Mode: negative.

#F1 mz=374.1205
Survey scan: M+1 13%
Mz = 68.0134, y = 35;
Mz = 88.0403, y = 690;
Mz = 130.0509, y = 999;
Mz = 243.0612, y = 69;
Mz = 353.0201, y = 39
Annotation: Formula candidates: C20H18F2NO4- (score 0.85, explains 84%). The first would be C20H19F2NO4 as [M-H]-. Under C20H18F2NO4-: main product ions: 130.0509 C5H8NO3-, 88.0403 C3H6NO2-. RT 4.7 min. Energy setting: 57.

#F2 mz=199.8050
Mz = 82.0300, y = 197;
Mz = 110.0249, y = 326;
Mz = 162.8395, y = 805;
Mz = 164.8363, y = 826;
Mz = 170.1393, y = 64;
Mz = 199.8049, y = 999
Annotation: Likely inorganic or metal-containing ion. (p = 0.80). RT 4.7 min. Energy setting: 57.

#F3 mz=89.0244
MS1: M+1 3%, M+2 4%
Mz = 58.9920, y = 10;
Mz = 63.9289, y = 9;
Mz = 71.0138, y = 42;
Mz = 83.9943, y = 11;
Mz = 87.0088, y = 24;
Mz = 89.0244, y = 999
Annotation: Ion C3H5O3-, likely [M-H]- of C3H6O3; structure open. RT 4.7 min. Energy setting: 57.

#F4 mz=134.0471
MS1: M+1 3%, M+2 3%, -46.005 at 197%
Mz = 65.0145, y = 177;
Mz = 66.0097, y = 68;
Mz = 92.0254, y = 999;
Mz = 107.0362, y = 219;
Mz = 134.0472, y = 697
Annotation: The ion is C5H4N5-. This scan alone may not settle the call. (p = 0.98). RT 4.7 min. Energy setting: 57.
Peak formulas, by exact mass: 134.0472 = C5H4N5- precursor; 107.0362 = C4H3N4-; 92.0254 = C4H2N3-; 65.0145 = C3HN2-

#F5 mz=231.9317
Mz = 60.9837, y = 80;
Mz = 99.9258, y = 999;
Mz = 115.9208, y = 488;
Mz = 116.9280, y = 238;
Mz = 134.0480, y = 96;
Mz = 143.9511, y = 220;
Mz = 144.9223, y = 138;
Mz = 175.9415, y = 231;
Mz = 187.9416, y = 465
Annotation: Likely inorganic or metal-containing ion. (p = 0.80). RT 4.7 min. Energy setting: 57.

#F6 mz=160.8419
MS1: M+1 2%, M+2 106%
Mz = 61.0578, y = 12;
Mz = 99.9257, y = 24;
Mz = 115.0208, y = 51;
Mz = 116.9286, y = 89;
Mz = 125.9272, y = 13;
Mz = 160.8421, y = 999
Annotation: Likely inorganic or metal-containing ion. This scan alone may not settle the call. (p = 0.78). RT 4.7 min. Energy setting: 57.

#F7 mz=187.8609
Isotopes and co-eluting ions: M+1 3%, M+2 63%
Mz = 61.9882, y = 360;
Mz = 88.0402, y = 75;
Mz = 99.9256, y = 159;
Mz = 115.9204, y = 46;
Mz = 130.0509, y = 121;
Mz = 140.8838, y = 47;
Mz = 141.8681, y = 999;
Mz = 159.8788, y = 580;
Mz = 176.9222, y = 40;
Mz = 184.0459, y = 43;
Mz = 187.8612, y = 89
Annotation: Likely inorganic or metal-containing ion. (p = 0.80). RT 4.7 min. Energy setting: 57.

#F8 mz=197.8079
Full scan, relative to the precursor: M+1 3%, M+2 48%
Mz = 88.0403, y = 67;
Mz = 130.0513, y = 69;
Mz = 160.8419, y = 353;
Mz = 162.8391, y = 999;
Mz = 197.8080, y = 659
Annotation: Likely inorganic or metal-containing ion. This scan alone may not settle the call. (p = 0.78). RT 4.7 min. Energy setting: 57.

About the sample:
Organism or sample type: Homo sapiens
MS platform: Thermo Q Exactive HF hybrid Orbitrap
Time: 4 days
Treatment: mock infection (DMEM only)
Strain: A549
Material: A549 cells
This injection: genotype: Human
Project: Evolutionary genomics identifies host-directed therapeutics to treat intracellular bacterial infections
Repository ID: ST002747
